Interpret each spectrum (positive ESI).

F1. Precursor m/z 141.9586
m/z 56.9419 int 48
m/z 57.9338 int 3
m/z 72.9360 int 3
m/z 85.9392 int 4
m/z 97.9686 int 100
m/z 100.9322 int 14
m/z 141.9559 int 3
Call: Likely inorganic or metal-containing ion. (p = 0.80). Retention 815 s.

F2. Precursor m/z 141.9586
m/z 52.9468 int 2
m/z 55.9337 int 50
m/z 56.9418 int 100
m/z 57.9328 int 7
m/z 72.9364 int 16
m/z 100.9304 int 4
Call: Likely inorganic or metal-containing ion. (p = 0.80). Retention 815 s.

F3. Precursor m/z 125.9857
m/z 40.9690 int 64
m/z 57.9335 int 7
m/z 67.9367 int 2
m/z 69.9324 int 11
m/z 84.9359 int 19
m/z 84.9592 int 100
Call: Likely inorganic or metal-containing ion. A better scan would help confirm this. (p = 0.78). Retention 815 s.

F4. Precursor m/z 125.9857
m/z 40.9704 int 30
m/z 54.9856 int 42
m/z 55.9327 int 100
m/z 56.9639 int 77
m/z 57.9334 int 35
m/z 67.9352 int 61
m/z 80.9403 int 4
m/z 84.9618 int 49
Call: Likely inorganic or metal-containing ion. (p = 0.80). Retention 815 s.

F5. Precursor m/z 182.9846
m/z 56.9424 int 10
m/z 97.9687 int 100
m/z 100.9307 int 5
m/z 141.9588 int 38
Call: Probably not a sample metabolite as such: iron adduct ion, FeC5H7N2O2+. A better scan would help confirm this. (p = 0.79). Retention 815 s.

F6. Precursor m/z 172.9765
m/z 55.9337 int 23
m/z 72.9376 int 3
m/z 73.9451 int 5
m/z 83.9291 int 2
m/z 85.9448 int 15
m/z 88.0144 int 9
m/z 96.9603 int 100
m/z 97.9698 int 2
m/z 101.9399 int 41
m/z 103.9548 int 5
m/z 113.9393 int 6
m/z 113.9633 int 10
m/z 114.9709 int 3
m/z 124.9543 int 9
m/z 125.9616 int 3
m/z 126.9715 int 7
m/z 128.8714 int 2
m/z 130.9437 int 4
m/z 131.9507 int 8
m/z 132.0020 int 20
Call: Likely inorganic or metal-containing ion. (p = 0.80). Retention 816 s.

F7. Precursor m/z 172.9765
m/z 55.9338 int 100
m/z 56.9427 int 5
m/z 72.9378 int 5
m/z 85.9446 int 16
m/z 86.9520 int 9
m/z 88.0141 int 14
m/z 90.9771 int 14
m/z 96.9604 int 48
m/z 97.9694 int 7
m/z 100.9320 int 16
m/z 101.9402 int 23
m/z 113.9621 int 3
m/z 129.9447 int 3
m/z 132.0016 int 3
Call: Likely inorganic or metal-containing ion. (p = 0.80). Retention 816 s.

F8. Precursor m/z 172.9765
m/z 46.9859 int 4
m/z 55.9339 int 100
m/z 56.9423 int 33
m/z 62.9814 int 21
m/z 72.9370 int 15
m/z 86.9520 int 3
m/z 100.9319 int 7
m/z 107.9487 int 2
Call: Likely inorganic or metal-containing ion. (p = 0.80). Retention 816 s.

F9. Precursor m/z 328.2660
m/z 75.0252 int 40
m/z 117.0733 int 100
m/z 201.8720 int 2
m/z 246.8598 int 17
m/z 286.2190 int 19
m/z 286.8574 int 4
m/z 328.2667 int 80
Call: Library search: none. Ranked ion formulas (unconfirmed): C19H38NOS+, score 0.25. Mass differences fit C3H6 to 286.2190. Retention 816 s.

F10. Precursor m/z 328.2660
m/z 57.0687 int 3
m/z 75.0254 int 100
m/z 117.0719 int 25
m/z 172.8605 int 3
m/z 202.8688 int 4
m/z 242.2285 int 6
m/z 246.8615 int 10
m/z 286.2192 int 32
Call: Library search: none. Ranked ion formulas (unconfirmed): C19H38NOS+, score 0.20. Mass differences fit C3H6 to 286.2192. Retention 816 s.

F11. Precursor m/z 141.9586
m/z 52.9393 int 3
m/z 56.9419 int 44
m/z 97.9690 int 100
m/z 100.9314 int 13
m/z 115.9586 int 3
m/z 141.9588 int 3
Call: Likely inorganic or metal-containing ion. (p = 0.80). Retention 817 s.

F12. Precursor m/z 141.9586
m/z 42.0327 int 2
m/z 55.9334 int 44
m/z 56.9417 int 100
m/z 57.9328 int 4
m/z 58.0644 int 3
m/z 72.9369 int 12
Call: Likely inorganic or metal-containing ion. (p = 0.80). Retention 817 s.

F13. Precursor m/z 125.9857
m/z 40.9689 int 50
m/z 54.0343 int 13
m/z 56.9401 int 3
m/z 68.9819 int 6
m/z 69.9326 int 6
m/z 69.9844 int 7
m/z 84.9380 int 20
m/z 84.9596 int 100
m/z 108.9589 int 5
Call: Probably not a sample metabolite as such: calcium adduct ion, CaC3H4NO2+. (p = 0.75). Retention 817 s.

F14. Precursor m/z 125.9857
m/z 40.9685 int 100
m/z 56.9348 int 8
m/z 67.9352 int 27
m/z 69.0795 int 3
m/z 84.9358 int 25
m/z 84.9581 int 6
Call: Likely inorganic or metal-containing ion. (p = 0.80). Retention 817 s.

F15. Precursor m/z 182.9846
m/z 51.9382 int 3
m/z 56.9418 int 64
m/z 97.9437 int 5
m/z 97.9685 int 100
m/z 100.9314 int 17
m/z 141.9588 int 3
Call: Probably not a sample metabolite as such: iron adduct ion, FeC5H7N2O2+. (p = 0.81). Retention 817 s.

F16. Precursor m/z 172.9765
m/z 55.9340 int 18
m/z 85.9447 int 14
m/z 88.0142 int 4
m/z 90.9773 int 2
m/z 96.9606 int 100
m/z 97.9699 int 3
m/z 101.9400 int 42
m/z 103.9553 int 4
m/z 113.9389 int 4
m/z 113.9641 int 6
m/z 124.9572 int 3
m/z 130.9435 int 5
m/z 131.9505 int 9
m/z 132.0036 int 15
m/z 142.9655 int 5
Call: Likely inorganic or metal-containing ion. (p = 0.80). Retention 818 s.

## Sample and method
Organism or sample type: Penicillium atrosanguineum
MS platform: 6545 Q-TOF LC/MS
Preparation in this study: Fungal culture extracts analysed by LC-MS on an Agilent 6545 Q-TOF.
Study: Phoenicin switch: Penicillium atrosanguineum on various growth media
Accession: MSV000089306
